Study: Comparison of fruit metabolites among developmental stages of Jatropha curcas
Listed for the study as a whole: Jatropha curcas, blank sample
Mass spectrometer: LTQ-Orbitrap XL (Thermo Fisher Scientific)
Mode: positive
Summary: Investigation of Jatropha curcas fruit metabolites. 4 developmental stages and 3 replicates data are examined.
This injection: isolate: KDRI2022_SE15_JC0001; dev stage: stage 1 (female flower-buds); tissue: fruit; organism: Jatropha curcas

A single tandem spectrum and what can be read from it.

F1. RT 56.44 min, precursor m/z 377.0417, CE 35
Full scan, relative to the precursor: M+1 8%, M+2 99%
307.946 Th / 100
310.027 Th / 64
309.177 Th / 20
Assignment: Likely inorganic or metal-containing ion. A better scan would help confirm this.
